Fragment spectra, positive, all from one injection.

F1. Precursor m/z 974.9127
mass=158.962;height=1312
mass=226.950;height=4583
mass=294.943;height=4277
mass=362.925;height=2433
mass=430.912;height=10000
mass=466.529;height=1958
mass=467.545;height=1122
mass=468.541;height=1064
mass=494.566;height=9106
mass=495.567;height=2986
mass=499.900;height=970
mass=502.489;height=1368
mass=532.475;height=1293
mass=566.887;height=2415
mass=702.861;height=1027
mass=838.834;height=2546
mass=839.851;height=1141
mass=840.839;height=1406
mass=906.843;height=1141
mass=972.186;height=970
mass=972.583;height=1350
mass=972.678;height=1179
Precursor loses C5H8 to 906.843. Best ion formula, uncertain: C62H120NO6+. Some main peaks are unassigned, so the spectrum may be mixed. Retention 711 s.

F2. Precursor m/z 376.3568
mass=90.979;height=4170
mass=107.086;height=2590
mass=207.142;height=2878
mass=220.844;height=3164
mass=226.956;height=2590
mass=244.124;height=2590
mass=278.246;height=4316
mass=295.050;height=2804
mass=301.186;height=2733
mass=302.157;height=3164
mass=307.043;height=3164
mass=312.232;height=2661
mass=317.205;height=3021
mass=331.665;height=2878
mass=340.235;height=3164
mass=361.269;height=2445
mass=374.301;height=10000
Best ion formula, uncertain: C23H47NNaO+. This ion alone may not settle the call. Retention 479 s.

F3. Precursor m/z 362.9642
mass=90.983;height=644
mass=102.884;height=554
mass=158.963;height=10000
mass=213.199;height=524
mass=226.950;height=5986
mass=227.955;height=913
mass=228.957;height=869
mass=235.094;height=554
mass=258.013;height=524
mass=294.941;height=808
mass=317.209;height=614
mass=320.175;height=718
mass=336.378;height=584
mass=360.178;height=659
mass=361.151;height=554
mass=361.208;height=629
Reads as inorganic or metal-containing ion. Retention 739 s.

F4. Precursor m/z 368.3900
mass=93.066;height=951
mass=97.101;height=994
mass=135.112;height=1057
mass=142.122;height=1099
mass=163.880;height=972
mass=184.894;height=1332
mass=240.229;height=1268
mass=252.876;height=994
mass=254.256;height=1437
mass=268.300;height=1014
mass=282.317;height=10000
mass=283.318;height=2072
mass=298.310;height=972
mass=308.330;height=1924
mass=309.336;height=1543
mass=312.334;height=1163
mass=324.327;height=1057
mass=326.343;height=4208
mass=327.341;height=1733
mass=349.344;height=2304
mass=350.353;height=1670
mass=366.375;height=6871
Precursor loses C3H6 to 326.343. Best ion formula, uncertain: C24H50NO+. This scan alone may not settle the call. Retention 670 s.

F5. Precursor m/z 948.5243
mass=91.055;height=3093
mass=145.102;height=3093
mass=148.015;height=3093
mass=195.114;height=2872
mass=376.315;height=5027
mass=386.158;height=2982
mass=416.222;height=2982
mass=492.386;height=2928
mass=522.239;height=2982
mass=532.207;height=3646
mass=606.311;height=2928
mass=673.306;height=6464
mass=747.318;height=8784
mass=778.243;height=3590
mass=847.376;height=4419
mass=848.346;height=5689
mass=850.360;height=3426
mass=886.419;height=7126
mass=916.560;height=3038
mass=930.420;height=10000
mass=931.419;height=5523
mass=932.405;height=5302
Best ion formula, uncertain: C46H86Cl4N3O8+. This ion alone may not settle the call. Retention 483 s.

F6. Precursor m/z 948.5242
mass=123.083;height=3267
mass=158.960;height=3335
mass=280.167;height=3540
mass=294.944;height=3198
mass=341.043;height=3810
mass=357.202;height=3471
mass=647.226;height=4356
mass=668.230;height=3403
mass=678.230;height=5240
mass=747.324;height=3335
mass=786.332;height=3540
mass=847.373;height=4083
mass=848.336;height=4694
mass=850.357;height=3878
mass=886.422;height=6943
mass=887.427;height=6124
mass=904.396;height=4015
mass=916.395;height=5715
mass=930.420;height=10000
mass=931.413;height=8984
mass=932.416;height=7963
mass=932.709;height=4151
Best ion formula, uncertain: C46H86Cl4N3O8+. This ion alone may not settle the call. Retention 482 s.

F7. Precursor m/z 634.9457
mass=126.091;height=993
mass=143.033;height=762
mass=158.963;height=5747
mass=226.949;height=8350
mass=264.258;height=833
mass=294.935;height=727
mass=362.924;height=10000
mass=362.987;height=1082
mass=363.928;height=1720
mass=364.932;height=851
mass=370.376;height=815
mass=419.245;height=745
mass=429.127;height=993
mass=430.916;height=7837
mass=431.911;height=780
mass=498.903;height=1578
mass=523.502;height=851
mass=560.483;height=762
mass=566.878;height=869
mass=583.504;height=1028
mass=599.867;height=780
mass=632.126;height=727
Reads as inorganic or metal-containing ion. Retention 748 s.

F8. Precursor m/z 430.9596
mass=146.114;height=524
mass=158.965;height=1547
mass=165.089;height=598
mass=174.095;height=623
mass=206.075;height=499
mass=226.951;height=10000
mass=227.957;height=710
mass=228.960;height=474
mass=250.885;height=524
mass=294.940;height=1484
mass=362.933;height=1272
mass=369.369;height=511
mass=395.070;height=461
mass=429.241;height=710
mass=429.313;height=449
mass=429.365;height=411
Reads as inorganic or metal-containing ion. Retention 741 s.

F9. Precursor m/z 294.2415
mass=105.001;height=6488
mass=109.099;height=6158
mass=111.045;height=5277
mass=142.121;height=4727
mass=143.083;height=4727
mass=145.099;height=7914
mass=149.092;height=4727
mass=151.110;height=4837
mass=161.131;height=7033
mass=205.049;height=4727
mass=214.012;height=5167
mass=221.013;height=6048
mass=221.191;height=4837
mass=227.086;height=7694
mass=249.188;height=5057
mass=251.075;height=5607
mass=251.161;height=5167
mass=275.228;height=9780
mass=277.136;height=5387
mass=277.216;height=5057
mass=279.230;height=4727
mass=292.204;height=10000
Precursor loses NH3 to 277.216. Best ion formula, uncertain: C18H32NO2+. Retention 261 s.

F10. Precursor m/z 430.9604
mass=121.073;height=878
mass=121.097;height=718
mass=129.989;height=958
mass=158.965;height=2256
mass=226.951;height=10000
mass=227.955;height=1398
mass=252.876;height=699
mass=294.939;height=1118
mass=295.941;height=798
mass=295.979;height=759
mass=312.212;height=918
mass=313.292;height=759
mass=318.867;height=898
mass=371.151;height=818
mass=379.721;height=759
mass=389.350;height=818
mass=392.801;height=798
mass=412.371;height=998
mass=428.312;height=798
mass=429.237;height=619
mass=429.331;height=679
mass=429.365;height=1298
Reads as inorganic or metal-containing ion. This scan alone may not settle the call. Retention 645 s.

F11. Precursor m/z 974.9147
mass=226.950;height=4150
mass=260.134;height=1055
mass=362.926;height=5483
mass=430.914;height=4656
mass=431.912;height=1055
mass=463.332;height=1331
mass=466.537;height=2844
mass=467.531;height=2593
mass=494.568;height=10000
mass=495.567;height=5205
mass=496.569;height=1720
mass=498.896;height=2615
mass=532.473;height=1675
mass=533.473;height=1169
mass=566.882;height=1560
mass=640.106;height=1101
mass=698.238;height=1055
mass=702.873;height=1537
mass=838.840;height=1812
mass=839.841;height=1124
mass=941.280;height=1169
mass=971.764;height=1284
Best ion formula, uncertain: C62H120NO6+. Some main peaks are unassigned, so the spectrum may be mixed. Retention 710 s.

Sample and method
Organism or sample type: Cyanobacteria
MS platform: maXis
Study design: A library of chromatographic fractions from cyanobacteria collections was profiled by LC-MS/MS for molecular networking and natural product discovery. Runs are plate-well fractions plus DMSO and solvent blanks; no treatment comparison is designed.
Preparation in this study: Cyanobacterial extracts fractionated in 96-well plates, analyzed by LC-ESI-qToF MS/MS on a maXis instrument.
Method: LC-ESI-qToF MS/MS, maXis
Title: Cyanobacteria
